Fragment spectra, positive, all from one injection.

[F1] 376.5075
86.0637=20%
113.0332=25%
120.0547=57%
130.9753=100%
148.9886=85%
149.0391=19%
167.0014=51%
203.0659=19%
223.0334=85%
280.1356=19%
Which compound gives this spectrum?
Likely inorganic or metal-containing ion. This scan alone may not settle the call. (p = 0.78). It comes off at 256 s.

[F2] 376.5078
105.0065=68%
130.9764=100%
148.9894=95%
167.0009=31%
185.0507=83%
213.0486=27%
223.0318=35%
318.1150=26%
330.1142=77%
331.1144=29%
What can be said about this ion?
Likely inorganic or metal-containing ion. This scan alone may not settle the call. (p = 0.78). It comes off at 247 s.

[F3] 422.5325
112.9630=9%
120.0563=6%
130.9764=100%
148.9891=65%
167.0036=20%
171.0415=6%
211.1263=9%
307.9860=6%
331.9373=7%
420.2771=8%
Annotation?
Likely inorganic or metal-containing ion. (p = 0.80). It comes off at 299 s.

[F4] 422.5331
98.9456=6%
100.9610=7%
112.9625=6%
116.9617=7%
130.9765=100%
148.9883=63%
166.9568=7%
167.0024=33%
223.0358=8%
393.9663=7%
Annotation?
Likely inorganic or metal-containing ion. (p = 0.80). It comes off at 292 s.

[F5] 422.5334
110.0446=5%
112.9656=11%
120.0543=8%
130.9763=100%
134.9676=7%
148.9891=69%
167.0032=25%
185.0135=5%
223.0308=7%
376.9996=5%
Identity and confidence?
Likely inorganic or metal-containing ion. (p = 0.80). It comes off at 244 s.

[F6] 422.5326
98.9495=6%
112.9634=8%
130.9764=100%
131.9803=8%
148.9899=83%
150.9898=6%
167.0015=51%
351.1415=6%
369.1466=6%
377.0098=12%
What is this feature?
Likely inorganic or metal-containing ion. (p = 0.80). It comes off at 258 s.

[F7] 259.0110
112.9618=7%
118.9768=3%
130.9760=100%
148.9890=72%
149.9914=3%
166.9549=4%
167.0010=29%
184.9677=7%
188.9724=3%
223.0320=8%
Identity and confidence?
Likely inorganic or metal-containing ion. This scan alone may not settle the call. (p = 0.78). It comes off at 270 s.

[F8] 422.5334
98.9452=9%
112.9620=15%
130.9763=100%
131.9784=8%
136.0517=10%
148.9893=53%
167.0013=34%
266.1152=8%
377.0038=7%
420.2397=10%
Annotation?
Likely inorganic or metal-containing ion. (p = 0.80). It comes off at 246 s.

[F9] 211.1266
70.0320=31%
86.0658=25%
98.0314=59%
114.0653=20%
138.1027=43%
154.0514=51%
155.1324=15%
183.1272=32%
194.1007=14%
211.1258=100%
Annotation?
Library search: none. Formula: undetermined. Losses from the precursor: NH3 to 194.1007. It comes off at 234 s.

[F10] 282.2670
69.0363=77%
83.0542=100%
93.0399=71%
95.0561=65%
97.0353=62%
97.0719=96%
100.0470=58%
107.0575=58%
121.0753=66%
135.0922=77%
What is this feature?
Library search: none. Formula: undetermined. It comes off at 361 s.

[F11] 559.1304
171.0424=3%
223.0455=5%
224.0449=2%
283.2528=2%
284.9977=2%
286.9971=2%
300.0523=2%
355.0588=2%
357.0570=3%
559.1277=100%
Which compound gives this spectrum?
Tentative composition C26H25ClN6NaO3S+. This scan alone may not settle the call. (p = 0.69). It comes off at 372 s.
Candidates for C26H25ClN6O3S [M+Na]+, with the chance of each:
  N#CCCN(C1CCCC1)S(=O)(=O)c1ccc(Nc2ncc3c(n2)-c2ccc(Cl)cc2NC(=O)C3)cc1: 8%
  [C-]#[N+]CCN(C1CCCC1)S(=O)(=O)c1ccc(Nc2ncc3c(n2)-c2ccc(Cl)cc2NC(=O)C3)cc1: 3%
  not listed: 89%

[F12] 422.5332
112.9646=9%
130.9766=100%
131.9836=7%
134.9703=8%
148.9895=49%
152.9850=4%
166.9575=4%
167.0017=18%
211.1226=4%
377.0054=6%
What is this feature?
Likely inorganic or metal-containing ion. (p = 0.80). It comes off at 261 s.

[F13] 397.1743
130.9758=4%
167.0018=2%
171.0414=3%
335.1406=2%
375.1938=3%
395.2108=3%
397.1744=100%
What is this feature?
Tentative composition C20H26N2NaO5+. This scan alone may not settle the call. It comes off at 276 s.

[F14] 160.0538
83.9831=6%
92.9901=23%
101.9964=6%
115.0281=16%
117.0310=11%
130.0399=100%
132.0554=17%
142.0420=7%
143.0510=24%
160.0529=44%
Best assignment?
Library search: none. Formula: undetermined. It comes off at 267 s.

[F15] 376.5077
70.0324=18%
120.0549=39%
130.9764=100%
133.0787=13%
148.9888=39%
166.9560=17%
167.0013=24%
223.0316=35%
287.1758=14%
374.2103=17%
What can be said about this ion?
Likely inorganic or metal-containing ion. This scan alone may not settle the call. (p = 0.78). It comes off at 259 s.

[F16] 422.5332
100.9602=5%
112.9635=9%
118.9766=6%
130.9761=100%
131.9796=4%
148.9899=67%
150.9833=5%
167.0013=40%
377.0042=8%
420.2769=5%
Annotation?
Likely inorganic or metal-containing ion. (p = 0.80). It comes off at 295 s.

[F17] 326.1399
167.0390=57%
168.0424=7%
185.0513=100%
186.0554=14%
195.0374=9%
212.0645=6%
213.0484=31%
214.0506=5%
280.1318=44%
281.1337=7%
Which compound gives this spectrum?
Tentative composition C19H20NO4+. Much of the strong signal is not assigned to this ion. It comes off at 279 s.

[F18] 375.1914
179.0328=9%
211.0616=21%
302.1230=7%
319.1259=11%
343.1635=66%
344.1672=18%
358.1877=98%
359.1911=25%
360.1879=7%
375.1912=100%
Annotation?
Tentative composition C20H27N2O5+. This ion alone may not settle the call. It comes off at 277 s.

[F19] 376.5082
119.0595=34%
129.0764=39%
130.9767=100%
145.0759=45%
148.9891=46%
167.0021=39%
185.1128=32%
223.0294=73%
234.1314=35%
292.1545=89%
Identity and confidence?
Likely inorganic or metal-containing ion. This scan alone may not settle the call. (p = 0.78). It comes off at 261 s.

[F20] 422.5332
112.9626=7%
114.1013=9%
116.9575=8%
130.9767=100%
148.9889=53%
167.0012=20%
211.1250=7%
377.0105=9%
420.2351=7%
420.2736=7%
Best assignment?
Likely inorganic or metal-containing ion. (p = 0.80). It comes off at 260 s.

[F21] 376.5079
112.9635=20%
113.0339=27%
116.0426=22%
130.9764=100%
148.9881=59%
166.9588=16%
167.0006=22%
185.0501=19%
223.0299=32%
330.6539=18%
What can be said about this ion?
Likely inorganic or metal-containing ion. This scan alone may not settle the call. (p = 0.77). It comes off at 248 s.

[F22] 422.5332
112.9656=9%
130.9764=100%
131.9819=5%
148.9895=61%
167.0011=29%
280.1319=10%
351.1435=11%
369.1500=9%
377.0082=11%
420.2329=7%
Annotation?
Likely inorganic or metal-containing ion. (p = 0.80). It comes off at 257 s.

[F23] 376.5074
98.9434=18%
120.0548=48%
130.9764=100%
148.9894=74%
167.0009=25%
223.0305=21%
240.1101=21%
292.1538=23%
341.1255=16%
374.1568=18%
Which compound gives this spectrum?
Likely inorganic or metal-containing ion. This scan alone may not settle the call. (p = 0.78). It comes off at 258 s.

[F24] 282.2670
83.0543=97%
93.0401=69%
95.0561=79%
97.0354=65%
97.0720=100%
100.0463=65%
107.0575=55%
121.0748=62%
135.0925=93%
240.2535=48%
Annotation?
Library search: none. Formula: undetermined. It comes off at 358 s.

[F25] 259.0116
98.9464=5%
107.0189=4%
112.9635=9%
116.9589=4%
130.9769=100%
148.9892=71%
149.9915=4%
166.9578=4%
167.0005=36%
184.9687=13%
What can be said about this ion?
Likely inorganic or metal-containing ion. This scan alone may not settle the call. (p = 0.54). It comes off at 272 s.

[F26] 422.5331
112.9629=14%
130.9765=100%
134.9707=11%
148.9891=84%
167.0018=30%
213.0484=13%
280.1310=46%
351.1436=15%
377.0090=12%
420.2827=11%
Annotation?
Likely inorganic or metal-containing ion. This scan alone may not settle the call. (p = 0.78). It comes off at 255 s.

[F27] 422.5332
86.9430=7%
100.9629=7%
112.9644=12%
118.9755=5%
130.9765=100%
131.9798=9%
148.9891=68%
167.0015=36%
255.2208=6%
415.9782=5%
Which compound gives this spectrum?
Likely inorganic or metal-containing ion. (p = 0.80). It comes off at 294 s.

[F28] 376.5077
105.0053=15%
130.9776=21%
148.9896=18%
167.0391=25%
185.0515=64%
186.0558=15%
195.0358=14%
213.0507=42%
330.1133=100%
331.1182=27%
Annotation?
Likely inorganic or metal-containing ion. This scan alone may not settle the call. (p = 0.78). It comes off at 245 s.

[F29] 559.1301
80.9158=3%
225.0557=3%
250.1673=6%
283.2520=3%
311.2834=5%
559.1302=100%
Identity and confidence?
Tentative composition C26H25ClN6NaO3S+. This scan alone may not settle the call. It comes off at 371 s.

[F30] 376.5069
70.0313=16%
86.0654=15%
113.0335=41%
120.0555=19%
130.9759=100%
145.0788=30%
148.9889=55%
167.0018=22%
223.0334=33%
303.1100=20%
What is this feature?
Likely inorganic or metal-containing ion. This scan alone may not settle the call. (p = 0.78). It comes off at 255 s.

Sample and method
Organism: Micrococcus sp.
Instrument: impact HD
Preparation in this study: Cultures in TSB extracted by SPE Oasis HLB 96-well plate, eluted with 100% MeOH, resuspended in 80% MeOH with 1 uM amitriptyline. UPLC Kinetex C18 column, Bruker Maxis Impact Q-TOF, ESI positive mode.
Medium: TSB
Extract: SPE HLB, 100% MeOH elution
Material: culture extract of skin isolate
Setting: human skin isolate
Project: Human Skin Microbiome Isolates
Accession: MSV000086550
